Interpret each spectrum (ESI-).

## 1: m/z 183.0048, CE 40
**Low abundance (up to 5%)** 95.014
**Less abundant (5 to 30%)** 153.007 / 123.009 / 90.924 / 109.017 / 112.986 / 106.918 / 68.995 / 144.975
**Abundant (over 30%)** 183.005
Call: Likely formula C6H4N2O5 ([M-H]-, ion C6H3N2O5-). The spectrum may be mixed. Observed at 19.7 min.

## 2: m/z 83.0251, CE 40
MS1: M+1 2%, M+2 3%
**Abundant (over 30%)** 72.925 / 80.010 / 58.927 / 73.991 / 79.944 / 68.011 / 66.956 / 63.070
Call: Tentative composition C3H3N2O-. Much of the strong signal is not assigned to this ion. Observed at 19.5 min.

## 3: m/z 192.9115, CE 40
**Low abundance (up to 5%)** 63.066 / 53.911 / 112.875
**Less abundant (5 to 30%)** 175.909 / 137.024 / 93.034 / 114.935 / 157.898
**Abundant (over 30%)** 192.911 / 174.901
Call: Reads as inorganic or metal-containing ion. Observed at 19.5 min.

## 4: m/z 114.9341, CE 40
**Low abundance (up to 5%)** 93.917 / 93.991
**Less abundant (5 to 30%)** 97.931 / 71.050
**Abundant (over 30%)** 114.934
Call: Reads as inorganic or metal-containing ion. The spectrum may be mixed. Observed at 19.7 min.

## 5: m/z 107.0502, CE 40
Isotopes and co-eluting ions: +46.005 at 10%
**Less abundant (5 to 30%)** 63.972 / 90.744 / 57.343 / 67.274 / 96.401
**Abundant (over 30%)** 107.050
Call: The ion is C7H7O-. May be an in-source fragment. Observed at 19.5 min.

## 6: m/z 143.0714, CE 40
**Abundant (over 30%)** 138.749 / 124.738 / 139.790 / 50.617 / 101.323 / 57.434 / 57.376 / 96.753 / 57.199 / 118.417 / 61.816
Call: The ion is C7H11O3-. A better scan would help confirm this. The spectrum may be mixed. Observed at 19.7 min.

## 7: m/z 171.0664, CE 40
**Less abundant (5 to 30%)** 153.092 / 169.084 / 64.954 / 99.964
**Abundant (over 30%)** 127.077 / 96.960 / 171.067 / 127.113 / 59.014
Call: The ion is C8H11O4-. The spectrum may be mixed. Observed at 19.7 min.

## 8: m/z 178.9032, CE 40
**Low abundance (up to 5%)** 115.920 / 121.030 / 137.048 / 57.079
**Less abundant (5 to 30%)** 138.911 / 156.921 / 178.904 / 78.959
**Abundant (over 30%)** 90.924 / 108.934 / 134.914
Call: Reads as inorganic or metal-containing ion. Observed at 19.8 min.

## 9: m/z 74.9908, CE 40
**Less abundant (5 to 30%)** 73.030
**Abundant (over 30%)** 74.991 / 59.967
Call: Likely formula C2H4OS ([M-H]-, ion C2H3OS-). The spectrum may be mixed. Observed at 19.6 min.
Candidates for C2H4OS [M-H]-, with the chance of each: Thioacetic acid, CC(=O)S (0.49) | other (0.51)

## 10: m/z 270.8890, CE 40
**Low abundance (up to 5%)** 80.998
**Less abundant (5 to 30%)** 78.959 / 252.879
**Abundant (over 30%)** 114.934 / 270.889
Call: Reads as inorganic or metal-containing ion. Observed at 19.5 min.

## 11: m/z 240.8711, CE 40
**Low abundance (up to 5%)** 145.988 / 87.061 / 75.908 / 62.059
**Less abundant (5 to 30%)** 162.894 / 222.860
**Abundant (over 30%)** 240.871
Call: Reads as inorganic or metal-containing ion. The spectrum may be mixed. Observed at 19.8 min.

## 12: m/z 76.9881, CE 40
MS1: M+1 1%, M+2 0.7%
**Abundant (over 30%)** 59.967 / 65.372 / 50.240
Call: Tentative composition C2H3OS-. What was isolated is the M+2 isotope of that ion. Observed at 19.5 min.

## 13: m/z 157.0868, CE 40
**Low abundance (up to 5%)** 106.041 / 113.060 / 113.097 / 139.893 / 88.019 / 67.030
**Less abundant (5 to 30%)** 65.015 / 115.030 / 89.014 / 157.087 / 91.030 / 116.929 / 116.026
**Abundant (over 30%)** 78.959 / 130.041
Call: Tentative composition C8H13O3-. A better scan would help confirm this. The spectrum may be mixed. Observed at 19.5 min.

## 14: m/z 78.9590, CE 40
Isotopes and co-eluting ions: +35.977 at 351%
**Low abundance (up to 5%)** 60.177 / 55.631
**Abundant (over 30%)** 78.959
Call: The ion is O3P-. May be an in-source fragment. Observed at 19.8 min.

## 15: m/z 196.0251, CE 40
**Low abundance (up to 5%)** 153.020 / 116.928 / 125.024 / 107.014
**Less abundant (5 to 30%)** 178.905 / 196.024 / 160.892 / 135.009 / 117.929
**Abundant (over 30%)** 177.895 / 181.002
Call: Likely formula C8H7NO5 ([M-H]-, ion C8H6NO5-). The spectrum may be mixed. Observed at 19.9 min.

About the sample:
MS platform: Thermo Q Exactive HF-X Orbitrap
Method: negative ion data-dependent MS/MS
Run type: pooled QC
Sample: chromatography: HILIC; SeQuant ZIC- pHILIC (150 x 2.1mm,5um); material: Blood (serum)
Study: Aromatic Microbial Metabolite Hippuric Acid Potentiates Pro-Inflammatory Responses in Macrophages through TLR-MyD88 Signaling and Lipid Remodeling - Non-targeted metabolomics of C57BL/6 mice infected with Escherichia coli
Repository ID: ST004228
